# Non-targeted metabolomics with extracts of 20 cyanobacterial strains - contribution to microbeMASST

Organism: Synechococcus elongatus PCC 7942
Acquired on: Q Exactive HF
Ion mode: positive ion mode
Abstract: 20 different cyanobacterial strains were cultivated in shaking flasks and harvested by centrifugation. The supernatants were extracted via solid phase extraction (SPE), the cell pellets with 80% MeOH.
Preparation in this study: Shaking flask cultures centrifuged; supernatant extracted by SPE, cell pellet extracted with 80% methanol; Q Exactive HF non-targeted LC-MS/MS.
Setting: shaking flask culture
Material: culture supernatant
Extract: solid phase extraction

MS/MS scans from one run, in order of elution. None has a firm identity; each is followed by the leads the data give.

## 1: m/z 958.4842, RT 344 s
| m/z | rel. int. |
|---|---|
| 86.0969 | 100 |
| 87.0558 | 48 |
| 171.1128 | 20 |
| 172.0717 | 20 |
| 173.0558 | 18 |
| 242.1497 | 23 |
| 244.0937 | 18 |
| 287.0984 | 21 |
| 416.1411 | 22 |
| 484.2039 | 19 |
Fragments with one fitting formula: 173.0558 C6H9N2O4+, 172.0717 C6H10N3O3+, 171.1128 C8H15N2O2+, 87.0558 C3H7N2O+, 86.0969 C5H12N+. Possible markers: 86.0969 (leucine or isoleucine immonium).

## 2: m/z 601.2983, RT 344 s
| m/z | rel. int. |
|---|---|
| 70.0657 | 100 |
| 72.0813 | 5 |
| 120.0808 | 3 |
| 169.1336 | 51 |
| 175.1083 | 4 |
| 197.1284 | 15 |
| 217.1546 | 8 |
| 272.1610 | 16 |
Tentative formulas, best first: C29H41N6O8+, score 0.17. Fragments with one fitting formula: 169.1336 C9H17N2O+, 72.0813 C4H10N+, 70.0657 C4H8N+. Possible markers: 70.0657 (proline immonium).

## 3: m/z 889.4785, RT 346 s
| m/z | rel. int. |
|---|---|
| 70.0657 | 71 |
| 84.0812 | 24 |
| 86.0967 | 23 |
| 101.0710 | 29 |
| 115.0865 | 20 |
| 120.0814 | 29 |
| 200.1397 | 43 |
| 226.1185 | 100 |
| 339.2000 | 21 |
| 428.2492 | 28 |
Best ion formula, uncertain: C41H65N10O12+. This spectrum alone may not be enough to confirm it. (p = 0.63).
Peak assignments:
  428.2492 C18H38NO10+
  226.1185 C10H16N3O3+
  200.1397 C9H18N3O2+
  120.0814 C8H10N+
  115.0865 C5H11N2O+
  101.0710 C4H9N2O+
  86.0967 C5H12N+
  84.0812 C5H10N+
  70.0657 C4H8N+
